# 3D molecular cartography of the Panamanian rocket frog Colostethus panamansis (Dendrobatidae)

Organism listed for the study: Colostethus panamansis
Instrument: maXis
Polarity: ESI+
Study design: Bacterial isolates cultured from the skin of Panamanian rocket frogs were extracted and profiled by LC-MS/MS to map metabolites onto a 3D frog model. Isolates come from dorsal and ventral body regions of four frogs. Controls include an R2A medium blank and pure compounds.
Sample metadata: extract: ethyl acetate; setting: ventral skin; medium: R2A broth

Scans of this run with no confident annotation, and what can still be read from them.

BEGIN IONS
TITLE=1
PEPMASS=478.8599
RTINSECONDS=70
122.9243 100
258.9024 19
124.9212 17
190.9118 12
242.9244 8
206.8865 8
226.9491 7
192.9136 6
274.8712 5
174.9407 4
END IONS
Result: Likely inorganic or metal-containing ion.

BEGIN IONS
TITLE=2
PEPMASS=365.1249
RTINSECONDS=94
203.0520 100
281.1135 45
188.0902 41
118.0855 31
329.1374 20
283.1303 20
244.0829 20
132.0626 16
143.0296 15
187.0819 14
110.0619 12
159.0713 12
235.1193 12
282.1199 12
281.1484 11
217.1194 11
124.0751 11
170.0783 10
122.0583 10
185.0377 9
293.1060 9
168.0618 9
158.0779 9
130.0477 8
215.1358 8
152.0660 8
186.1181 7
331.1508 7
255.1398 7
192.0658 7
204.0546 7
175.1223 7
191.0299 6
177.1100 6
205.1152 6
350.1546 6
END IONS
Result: Fragments with one fitting formula: 118.0855 C5H12NO2+, 110.0619 C6H8NO+.

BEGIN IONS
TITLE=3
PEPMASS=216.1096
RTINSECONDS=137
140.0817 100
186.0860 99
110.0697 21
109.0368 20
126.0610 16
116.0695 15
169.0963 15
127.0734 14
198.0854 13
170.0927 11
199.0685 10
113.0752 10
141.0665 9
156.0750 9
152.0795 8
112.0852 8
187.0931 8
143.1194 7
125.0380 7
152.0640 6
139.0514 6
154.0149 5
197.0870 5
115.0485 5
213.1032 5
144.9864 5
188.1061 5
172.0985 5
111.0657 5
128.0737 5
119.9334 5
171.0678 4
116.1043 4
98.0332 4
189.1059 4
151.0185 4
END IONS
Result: Fragments with one fitting formula: 115.0485 C4H7N2O2+. Tentative formulas, best first: C7H14N5O3+ 0.19.

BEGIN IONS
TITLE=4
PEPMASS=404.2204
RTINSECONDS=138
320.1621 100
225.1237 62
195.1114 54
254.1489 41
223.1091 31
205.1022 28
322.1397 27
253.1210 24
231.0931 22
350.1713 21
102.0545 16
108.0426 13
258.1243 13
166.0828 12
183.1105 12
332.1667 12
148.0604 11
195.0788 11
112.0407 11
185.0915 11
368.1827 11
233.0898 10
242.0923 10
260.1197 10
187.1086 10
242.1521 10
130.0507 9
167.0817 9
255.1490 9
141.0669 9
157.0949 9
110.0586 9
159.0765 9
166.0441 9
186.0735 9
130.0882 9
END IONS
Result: Fragments with one fitting formula: 130.0882 C6H12NO2+, 112.0407 C5H6NO2+, 102.0545 C4H8NO2+. Tentative formulas, best first: C18H34N3O5S+ 0.12.

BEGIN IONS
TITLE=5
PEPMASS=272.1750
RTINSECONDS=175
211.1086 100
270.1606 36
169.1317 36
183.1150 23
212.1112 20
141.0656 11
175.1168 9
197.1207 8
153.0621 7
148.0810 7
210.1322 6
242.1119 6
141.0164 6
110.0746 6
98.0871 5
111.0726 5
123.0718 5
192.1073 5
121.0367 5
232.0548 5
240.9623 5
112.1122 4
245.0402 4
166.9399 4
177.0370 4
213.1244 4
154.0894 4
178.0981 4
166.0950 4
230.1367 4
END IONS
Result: Tentative formulas, best first: C16H22N3O+ 0.26.

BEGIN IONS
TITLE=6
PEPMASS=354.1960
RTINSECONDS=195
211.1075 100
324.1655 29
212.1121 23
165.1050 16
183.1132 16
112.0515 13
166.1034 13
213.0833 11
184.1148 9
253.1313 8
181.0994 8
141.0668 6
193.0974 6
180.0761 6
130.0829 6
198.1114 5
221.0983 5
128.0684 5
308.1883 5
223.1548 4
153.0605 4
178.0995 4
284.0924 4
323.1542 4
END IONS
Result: Unassigned.

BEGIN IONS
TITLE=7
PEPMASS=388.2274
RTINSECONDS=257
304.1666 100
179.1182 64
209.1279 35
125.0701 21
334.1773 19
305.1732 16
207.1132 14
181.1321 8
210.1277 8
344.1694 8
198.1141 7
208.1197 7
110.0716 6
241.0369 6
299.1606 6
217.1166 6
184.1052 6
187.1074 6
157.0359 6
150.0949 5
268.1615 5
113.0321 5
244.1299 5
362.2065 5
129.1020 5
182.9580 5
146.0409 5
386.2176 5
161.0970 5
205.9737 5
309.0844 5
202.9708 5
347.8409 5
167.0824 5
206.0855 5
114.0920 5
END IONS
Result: Tentative formulas, best first: C18H34N3O4S+ 0.14.

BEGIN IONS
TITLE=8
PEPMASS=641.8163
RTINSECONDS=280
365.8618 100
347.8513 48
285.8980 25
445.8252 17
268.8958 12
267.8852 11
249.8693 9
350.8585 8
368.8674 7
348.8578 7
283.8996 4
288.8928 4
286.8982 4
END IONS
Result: Likely inorganic or metal-containing ion.

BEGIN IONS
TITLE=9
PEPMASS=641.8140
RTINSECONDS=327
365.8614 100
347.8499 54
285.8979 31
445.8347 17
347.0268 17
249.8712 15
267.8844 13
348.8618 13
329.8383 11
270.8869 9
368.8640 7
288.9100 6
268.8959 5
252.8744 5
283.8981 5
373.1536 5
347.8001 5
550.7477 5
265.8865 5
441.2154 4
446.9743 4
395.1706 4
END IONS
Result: Likely inorganic or metal-containing ion.

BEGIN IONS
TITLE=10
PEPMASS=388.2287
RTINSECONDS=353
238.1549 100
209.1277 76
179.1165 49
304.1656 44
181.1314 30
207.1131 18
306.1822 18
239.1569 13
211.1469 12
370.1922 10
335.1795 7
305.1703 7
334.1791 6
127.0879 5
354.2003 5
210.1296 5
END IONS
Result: Tentative formulas, best first: C18H34N3O4S+ 0.22.

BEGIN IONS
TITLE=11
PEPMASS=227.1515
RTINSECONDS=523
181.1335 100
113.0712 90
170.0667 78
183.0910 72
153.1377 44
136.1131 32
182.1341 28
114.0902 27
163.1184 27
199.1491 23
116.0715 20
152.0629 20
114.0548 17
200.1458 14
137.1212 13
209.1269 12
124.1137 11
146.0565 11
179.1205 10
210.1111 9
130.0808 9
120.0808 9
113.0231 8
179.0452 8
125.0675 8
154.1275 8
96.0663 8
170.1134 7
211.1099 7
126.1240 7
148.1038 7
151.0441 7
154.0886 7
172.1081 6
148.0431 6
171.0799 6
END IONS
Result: Fragments with one fitting formula: 136.1131 C9H14N+, 124.1137 C8H14N+, 116.0715 C5H10NO2+.

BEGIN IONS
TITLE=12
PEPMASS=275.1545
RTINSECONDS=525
132.0814 100 C9H10N+
120.0807 68 C8H10N+
130.0645 17 C9H8N+
231.1123 16
133.0870 11
178.0849 10
186.0876 10
229.1324 6
259.1029 6
213.1061 6
179.0865 6 C14H11+ loss of C5H8N2
201.1415 5
115.0496 5
195.1843 5
121.0873 4
195.0867 4
113.0654 4
112.0417 4
END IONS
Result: Best ion formula, uncertain: C19H19N2+.

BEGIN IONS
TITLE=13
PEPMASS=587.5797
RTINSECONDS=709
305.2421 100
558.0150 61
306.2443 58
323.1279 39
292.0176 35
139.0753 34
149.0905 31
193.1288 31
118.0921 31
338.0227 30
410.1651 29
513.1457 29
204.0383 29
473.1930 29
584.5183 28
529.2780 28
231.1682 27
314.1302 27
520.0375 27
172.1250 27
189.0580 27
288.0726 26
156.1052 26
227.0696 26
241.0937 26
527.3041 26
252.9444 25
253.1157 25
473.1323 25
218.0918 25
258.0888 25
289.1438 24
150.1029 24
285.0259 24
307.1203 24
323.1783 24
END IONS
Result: The ion is C37H76N2NaO+. This ion alone may not settle the call.

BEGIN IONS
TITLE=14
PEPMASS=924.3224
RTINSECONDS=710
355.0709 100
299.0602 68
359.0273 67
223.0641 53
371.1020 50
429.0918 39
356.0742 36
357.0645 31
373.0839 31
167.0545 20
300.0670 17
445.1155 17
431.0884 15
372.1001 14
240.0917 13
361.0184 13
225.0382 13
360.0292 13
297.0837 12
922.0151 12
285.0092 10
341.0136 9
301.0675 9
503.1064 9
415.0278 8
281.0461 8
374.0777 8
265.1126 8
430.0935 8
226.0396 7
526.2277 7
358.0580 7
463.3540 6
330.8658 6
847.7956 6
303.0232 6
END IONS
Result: Likely siloxane background ion.

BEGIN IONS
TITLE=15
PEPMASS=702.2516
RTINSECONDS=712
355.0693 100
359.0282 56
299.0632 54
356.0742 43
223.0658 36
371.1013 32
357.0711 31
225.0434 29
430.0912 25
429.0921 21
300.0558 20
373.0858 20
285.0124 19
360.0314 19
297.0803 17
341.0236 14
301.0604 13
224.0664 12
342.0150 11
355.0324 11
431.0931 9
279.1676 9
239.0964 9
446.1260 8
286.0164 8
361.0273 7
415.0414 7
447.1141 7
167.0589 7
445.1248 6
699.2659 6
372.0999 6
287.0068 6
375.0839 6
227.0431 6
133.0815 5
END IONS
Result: Likely siloxane background ion.

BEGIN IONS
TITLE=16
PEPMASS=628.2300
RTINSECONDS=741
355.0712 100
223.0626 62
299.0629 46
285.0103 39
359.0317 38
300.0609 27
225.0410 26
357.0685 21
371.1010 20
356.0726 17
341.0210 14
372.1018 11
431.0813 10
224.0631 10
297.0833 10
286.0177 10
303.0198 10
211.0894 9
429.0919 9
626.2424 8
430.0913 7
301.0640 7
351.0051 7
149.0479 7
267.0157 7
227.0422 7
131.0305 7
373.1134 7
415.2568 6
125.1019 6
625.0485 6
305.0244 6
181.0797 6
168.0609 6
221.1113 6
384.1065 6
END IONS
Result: Likely siloxane background ion.
